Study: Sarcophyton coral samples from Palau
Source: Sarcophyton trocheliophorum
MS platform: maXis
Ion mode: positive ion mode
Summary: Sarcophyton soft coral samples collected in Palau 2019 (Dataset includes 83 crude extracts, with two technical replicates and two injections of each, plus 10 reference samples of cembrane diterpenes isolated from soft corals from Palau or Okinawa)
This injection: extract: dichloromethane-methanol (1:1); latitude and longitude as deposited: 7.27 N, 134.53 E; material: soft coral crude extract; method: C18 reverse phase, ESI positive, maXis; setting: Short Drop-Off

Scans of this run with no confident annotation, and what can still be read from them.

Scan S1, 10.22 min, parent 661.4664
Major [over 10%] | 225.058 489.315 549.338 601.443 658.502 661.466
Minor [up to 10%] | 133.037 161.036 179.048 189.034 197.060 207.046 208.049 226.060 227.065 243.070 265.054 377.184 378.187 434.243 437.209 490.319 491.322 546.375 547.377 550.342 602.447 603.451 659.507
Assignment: Best ion formula, uncertain: C37H66NaO8+.

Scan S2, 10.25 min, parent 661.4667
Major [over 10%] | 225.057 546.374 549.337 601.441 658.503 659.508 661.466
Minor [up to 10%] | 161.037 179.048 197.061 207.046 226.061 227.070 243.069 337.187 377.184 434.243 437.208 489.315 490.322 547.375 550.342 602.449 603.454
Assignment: Best ion formula, uncertain: C37H66NaO8+. This scan alone may not settle the call.

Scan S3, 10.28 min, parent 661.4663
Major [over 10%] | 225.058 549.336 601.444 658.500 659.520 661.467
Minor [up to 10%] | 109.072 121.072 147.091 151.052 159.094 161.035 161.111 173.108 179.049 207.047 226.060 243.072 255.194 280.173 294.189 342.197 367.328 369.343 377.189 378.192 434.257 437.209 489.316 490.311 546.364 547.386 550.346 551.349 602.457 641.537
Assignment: Ion C37H66NaO8+, likely [M+Na]+ of C37H66O8; structure open.

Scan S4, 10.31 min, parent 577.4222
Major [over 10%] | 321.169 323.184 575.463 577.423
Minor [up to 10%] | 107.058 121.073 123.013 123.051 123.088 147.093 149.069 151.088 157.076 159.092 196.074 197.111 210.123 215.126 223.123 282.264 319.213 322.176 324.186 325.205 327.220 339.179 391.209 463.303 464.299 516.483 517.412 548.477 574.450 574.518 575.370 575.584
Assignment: By mass alone: 159.092 C10H11N2+, 157.076 C10H9N2+. No formula scored well. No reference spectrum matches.

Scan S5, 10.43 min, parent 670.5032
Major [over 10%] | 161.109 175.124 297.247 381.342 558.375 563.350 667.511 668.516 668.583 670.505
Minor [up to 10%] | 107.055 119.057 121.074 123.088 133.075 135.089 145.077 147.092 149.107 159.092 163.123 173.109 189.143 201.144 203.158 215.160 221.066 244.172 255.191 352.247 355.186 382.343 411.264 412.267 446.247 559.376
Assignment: By mass alone: 159.092 C10H11N2+. No formula scored well. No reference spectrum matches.

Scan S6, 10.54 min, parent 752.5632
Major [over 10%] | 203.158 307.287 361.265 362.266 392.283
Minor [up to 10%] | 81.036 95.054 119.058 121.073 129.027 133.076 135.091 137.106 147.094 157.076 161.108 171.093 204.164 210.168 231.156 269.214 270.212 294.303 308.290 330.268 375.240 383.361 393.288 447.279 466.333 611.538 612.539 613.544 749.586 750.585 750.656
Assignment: By mass alone: 157.076 C10H9N2+. No formula scored well. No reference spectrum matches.

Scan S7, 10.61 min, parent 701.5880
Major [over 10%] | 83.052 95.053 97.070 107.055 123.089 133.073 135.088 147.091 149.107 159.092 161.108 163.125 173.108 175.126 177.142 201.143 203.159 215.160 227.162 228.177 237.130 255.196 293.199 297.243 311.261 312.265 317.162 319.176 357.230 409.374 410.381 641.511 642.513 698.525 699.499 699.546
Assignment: By mass alone: 161.108 C10H13N2+, 159.092 C10H11N2+. Often a marker: 159.092 (tryptophan immonium); isomers are possible. No formula scored well. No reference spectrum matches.

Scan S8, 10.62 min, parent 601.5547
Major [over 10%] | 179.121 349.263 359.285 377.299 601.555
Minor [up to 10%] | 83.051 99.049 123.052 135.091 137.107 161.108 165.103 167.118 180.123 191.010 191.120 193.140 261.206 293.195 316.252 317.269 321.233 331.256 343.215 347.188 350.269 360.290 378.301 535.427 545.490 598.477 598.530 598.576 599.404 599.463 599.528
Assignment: Losses from the precursor: C4H8 to 545.490. By mass alone: 167.118 C9H15N2O+, 137.107 C8H13N2+. No formula scored well. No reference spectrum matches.

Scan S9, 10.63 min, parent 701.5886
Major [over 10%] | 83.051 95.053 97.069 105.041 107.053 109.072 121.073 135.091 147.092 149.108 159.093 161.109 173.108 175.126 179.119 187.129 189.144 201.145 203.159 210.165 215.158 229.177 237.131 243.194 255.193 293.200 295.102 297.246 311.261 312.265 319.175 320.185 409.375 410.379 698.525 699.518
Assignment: By mass alone: 149.108 C9H13N2+. No formula scored well. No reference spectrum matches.

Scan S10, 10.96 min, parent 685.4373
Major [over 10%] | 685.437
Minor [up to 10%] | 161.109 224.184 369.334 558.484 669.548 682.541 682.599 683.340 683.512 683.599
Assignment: Composition C42H63NaO4P+; not identified further. Another ion of the same compound would help confirm this.

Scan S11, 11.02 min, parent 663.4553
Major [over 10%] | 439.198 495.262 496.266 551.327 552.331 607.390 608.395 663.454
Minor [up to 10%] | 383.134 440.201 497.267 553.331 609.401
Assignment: Composition C42H64O4P+; not identified further. This scan alone may not settle the call.

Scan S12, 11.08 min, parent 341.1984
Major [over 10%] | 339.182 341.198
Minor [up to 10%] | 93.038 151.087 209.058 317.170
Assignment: By mass alone: 151.087 C8H11N2O+. Formula candidates: C19H25N4O2+, score 0.20. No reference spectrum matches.

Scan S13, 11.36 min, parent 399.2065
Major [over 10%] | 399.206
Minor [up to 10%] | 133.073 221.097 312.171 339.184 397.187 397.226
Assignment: Best ion formula, uncertain: C21H29FN2NaO3+. This scan alone may not settle the call. Estimated probability 0.72.
Candidates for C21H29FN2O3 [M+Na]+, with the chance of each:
  33% 5F-MDMB-PICA, COC(=O)C(NC(=O)c1cn(CCCCCF)c2ccccc12)C(C)(C)C
  67% none of these
Peak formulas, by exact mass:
  221.097 C13H14FO2+
  339.184 C19H25FN2NaO+
  399.206 C21H29FN2NaO3+ (precursor)

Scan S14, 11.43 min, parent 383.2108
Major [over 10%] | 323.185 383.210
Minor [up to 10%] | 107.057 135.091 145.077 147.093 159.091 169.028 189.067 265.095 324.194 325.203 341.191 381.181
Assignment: By mass alone: 159.091 C10H11N2+, 145.077 C9H9N2+. Often a marker: 159.091 (tryptophan immonium); isomers are possible. No formula scored well. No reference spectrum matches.

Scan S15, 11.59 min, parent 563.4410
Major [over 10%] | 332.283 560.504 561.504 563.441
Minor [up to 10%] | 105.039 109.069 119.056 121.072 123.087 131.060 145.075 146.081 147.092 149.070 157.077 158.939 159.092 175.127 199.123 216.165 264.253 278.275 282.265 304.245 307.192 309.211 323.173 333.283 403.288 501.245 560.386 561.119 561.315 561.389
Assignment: By mass alone: 159.092 C10H11N2+, 131.060 C8H7N2+. No formula scored well. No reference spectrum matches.
